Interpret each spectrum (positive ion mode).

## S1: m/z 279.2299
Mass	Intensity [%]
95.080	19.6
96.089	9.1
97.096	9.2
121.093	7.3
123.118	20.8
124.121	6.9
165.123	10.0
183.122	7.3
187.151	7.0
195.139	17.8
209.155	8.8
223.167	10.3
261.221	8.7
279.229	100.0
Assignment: Ion formula probably C18H31O2+. RT 5.9 min.

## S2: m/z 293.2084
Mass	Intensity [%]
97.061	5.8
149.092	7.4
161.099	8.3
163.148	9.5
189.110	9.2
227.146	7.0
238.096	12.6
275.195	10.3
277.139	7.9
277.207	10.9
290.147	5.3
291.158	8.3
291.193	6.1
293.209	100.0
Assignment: Ion formula probably C18H29O3+. A better scan would help confirm this. RT 5.9 min.

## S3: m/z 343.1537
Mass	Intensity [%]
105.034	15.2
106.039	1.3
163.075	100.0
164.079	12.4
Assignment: [M+H]+ of C20H22O5; best candidate, uncertain: Di(propylene glycol) dibenzoate, CC(COCC(C)OC(=O)c1ccccc1)OC(=O)c1ccccc1. Likely class: Benzene and substituted derivatives. RT 5.9 min.
Chance of each structure for C20H22O5 [M+H]+: 61% Di(propylene glycol) dibenzoate, CC(COCC(C)OC(=O)c1ccccc1)OC(=O)c1ccccc1; 11% 2-(2-benzoyloxypropoxy)propyl benzoate, CC(COC(=O)c1ccccc1)OCC(C)OC(=O)c1ccccc1; 10% 3-(3-benzoyloxypropoxy)propyl benzoate, O=C(OCCCOCCCOC(=O)c1ccccc1)c1ccccc1; 9% 2-(1-benzoyloxypropan-2-yloxy)propyl benzoate, CC(COC(=O)c1ccccc1)OC(C)COC(=O)c1ccccc1; 9% none of these

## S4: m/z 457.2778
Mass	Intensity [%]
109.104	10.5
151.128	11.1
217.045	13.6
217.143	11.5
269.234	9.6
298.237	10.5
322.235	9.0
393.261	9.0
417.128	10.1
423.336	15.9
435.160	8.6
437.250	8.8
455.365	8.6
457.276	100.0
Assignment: Ion formula probably C22H42NaO8+. Another ion of the same compound would help confirm this. RT 6.0 min.

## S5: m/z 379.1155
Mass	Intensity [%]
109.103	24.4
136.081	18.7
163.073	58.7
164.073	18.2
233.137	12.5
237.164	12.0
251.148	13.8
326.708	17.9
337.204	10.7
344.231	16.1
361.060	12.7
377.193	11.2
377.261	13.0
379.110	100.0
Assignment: Ion formula probably C20H20NaO6+. A better scan would help confirm this. RT 6.0 min.

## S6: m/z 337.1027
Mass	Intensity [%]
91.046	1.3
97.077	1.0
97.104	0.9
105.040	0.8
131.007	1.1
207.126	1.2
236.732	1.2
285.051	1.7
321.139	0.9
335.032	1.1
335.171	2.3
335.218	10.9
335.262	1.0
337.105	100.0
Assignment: Ion formula probably C18H18NaO5+. Another ion of the same compound would help confirm this. RT 6.0 min.

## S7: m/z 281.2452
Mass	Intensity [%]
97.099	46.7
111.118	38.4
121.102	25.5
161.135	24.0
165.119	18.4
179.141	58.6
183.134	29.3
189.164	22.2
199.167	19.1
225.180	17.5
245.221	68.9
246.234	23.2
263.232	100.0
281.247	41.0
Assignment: Ion formula probably C18H33O2+. RT 6.0 min.

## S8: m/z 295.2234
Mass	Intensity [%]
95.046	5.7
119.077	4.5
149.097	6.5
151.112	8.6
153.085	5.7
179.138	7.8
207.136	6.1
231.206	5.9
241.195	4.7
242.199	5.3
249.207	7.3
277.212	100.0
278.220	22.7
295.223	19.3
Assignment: The ion is C18H31O3+. A better scan would help confirm this. RT 6.1 min.

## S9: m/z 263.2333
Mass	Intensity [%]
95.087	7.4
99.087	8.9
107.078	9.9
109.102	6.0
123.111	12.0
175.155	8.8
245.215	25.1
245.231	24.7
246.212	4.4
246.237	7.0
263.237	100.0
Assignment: Ion formula probably C18H31O+. A better scan would help confirm this. RT 6.1 min.

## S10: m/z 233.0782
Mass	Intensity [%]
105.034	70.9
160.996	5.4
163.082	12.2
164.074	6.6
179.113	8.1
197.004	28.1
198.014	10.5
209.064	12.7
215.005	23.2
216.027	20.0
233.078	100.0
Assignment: Ion formula probably C11H14NaO4+. Another ion of the same compound would help confirm this. RT 6.1 min.

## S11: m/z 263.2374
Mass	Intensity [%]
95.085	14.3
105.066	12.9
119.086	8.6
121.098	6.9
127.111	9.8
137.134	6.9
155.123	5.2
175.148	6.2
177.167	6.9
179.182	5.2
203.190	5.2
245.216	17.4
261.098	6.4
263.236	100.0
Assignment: The ion is C18H31O+. A better scan would help confirm this. RT 6.2 min.

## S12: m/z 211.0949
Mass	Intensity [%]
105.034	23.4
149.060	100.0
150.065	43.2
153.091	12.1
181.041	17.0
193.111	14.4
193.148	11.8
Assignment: [M+H]+ of C11H14O4, probably 2-(2-Hydroxyethoxy)ethyl benzoate, O=C(OCCOCCO)c1ccccc1. Likely class: Benzene and substituted derivatives. RT 6.2 min.
Chance of each structure for C11H14O4 [M+H]+: 73% 2-(2-Hydroxyethoxy)ethyl benzoate, O=C(OCCOCCO)c1ccccc1; 27% none of these

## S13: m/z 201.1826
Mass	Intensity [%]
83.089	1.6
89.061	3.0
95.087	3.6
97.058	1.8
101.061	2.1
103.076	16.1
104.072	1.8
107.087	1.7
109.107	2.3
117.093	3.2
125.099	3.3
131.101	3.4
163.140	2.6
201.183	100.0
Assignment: Ion formula probably C12H25O2+. RT 6.2 min.
Chance of each structure for C12H24O2 [M+H]+: 30% Decyl acetate, CCCCCCCCCCOC(C)=O; 8% Methyl undecanoate, CCCCCCCCCCC(=O)OC; 4% Dodecanoic acid, CCCCCCCCCCCC(=O)O; 58% none of these

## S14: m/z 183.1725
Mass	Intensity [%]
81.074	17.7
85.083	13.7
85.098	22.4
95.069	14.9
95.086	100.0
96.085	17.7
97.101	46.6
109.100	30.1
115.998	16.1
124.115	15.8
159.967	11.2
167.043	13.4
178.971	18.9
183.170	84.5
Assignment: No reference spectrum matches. Formula candidates: C12H23O+, score 0.30. Small ions: 97.101 C7H13+. RT 6.2 min.

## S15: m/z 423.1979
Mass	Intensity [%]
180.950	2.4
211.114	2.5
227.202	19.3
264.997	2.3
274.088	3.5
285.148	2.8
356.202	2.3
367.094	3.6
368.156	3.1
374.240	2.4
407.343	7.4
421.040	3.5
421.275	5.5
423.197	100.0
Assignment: The ion is C20H32NaO8+. Another ion of the same compound would help confirm this. RT 6.3 min.

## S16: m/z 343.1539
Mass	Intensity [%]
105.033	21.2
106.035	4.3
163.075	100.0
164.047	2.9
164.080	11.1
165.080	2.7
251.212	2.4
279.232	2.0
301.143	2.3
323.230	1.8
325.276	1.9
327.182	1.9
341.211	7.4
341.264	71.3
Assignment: [M+H]+ of C20H22O5; best candidate, uncertain: Di(propylene glycol) dibenzoate, CC(COCC(C)OC(=O)c1ccccc1)OC(=O)c1ccccc1. RT 6.3 min.
Chance of each structure for C20H22O5 [M+H]+: 70% Di(propylene glycol) dibenzoate, CC(COCC(C)OC(=O)c1ccccc1)OC(=O)c1ccccc1; 12% 2-(2-benzoyloxypropoxy)propyl benzoate, CC(COC(=O)c1ccccc1)OCC(C)OC(=O)c1ccccc1; 8% 3-(3-benzoyloxypropoxy)propyl benzoate, O=C(OCCCOCCCOC(=O)c1ccccc1)c1ccccc1; 10% none of these

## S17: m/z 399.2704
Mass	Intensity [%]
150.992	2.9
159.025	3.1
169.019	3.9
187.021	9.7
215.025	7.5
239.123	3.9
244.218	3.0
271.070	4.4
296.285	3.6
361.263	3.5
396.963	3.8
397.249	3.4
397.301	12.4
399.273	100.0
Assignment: The ion is C20H40NaO6+. Another ion of the same compound would help confirm this. RT 6.3 min.

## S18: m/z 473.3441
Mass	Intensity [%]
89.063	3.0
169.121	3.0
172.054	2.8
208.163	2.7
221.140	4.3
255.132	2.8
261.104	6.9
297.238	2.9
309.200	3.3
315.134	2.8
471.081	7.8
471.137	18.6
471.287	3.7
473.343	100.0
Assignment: Ion formula probably C24H50NaO7+. Another ion of the same compound would help confirm this. RT 6.3 min.

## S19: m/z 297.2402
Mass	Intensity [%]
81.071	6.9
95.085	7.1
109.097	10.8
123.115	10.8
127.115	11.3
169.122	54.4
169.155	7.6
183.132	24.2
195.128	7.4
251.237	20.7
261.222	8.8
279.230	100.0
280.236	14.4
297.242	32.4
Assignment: The ion is C18H33O3+. A better scan would help confirm this. RT 6.3 min.

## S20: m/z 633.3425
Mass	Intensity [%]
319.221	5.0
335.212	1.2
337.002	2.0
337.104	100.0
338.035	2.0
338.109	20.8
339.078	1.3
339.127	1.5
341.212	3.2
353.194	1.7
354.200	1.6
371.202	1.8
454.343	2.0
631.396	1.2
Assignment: Ion formula probably C36H50NaO8+. RT 6.4 min.

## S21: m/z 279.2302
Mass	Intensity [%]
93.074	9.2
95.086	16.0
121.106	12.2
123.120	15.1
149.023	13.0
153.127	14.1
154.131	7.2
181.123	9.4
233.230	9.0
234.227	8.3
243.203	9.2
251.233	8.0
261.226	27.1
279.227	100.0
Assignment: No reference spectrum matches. Formula: undetermined. Small ions: 95.086 C7H11+. RT 6.4 min.

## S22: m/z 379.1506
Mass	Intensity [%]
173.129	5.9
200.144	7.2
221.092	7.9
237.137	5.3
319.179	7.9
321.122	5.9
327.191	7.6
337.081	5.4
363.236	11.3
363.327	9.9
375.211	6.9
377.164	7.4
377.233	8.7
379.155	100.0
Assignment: Ion formula probably C21H24NaO5+. Another ion of the same compound would help confirm this. RT 6.4 min.

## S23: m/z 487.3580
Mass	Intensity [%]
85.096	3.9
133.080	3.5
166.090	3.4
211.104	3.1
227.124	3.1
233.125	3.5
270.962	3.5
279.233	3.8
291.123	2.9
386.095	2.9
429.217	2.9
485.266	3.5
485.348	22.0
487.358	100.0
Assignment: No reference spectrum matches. Formula: undetermined. RT 6.4 min.

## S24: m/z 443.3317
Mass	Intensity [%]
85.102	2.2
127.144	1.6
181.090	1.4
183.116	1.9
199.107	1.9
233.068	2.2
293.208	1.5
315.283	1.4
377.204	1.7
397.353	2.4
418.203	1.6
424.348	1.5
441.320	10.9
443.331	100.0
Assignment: Ion formula probably C23H48NaO6+. Another ion of the same compound would help confirm this. RT 6.5 min.

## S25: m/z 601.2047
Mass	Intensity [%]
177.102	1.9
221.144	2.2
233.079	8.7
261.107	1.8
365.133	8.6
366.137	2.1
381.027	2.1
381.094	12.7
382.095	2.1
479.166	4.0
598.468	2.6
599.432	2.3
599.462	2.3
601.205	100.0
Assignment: Ion formula probably C32H34NaO10+. Another ion of the same compound would help confirm this. RT 6.5 min.

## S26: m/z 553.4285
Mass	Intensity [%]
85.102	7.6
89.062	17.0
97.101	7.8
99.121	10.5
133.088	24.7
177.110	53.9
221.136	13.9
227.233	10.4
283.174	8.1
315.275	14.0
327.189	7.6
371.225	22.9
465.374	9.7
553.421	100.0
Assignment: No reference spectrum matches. Formula: undetermined. Small ions: 97.101 C7H13+, 85.102 C6H13+. RT 6.5 min.

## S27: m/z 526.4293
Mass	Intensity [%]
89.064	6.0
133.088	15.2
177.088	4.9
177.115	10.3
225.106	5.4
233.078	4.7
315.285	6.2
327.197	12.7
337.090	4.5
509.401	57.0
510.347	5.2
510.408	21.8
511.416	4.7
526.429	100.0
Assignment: Ion formula probably C27H60NO8+. Likely class: Organooxygen compounds. A better scan would help confirm this. RT 6.5 min.

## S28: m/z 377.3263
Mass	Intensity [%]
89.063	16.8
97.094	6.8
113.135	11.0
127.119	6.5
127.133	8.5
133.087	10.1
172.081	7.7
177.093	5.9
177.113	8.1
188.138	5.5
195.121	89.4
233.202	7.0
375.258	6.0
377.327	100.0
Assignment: Ion C21H45O5+, likely [M+H]+ of C21H44O5; structure open. A better scan would help confirm this. RT 6.6 min.
Chance of each structure for C21H44O5 [M+H]+: 31% 2-[2-[2-(2-tridecoxyethoxy)ethoxy]ethoxy]ethanol, CCCCCCCCCCCCCOCCOCCOCCOCCO; 4% 2-[2-[2-(2-tridecan-5-yloxyethoxy)ethoxy]ethoxy]ethanol, CCCCCCCCC(CCCC)OCCOCCOCCOCCO; 4% 2-[2-[2-(2-tridecan-7-yloxyethoxy)ethoxy]ethoxy]ethanol, CCCCCCC(CCCCCC)OCCOCCOCCOCCO; 4% 2-[2-[2-(2-tridecan-6-yloxyethoxy)ethoxy]ethoxy]ethanol, CCCCCCCC(CCCCC)OCCOCCOCCOCCO; 57% none of these

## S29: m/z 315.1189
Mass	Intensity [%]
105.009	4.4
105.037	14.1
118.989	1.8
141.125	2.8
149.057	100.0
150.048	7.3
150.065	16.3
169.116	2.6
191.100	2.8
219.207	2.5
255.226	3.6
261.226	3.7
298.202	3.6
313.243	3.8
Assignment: The ion is C18H19O5+. A better scan would help confirm this. Much of the strong signal is not assigned to this ion. RT 6.6 min.

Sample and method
Source given for the study: environmental samples
MS platform: maXis
Method: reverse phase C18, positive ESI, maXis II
Treatment: cadaver decomposition
Setting: temperate forest facility
Material: soil swab near human cadaver
Study: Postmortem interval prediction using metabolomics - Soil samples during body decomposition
